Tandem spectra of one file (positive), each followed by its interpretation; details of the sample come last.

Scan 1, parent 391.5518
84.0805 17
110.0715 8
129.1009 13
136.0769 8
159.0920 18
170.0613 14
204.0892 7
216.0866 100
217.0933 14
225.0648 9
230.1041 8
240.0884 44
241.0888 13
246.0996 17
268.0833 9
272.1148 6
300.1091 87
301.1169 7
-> By mass alone: 159.0920 C10H11N2+, 110.0715 C5H8N3+, 84.0805 C5H10N+. Often a marker: 159.0920 (tryptophan immonium), 84.0805 (lysine or pipecolate immonium); isomers are possible. Elutes at 3.0 min.

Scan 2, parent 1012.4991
254.1134 26 C11H16N3O4+
263.1031 24 C13H15N2O4+
272.1235 14 C11H18N3O5+
325.1906 14 C20H25N2O2+
343.1952 14
353.1839 31 C17H21N8O+
371.1954 28
376.1872 27
454.2291 14
472.2433 18
637.3172 100
638.3231 39
728.3589 27
746.3747 28
747.3768 16
750.4006 14
847.4171 17 C46H55N8O8+ loss of C2H15NO7
1012.4886 35 precursor
-> Ion C48H70N9O15+, likely [M+H]+ of C48H69N9O15; structure open. Elutes at 4.2 min.

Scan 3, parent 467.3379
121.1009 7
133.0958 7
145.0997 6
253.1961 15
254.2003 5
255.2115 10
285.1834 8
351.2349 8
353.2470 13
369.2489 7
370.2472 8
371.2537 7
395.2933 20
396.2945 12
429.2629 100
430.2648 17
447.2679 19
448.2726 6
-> Ion formula C27H47O6+; adduct and structure open. A better scan would help confirm this. Some main peaks are unassigned, so the spectrum may be mixed. Elutes at 5.0 min.

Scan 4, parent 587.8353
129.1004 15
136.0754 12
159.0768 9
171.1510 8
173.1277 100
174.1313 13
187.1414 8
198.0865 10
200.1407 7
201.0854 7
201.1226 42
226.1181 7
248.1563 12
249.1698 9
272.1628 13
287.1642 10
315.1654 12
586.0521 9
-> By mass alone: 159.0768 C6H11N2O3+. Elutes at 3.5 min.

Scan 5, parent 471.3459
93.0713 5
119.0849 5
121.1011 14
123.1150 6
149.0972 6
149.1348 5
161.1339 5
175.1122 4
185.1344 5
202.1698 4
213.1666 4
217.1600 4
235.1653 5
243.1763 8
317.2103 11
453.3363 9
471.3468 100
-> Ion formula probably C30H47O4+. Elutes at 7.1 min.

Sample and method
Sample origin: Acinonyx jubatus
MS platform: maXis
Title: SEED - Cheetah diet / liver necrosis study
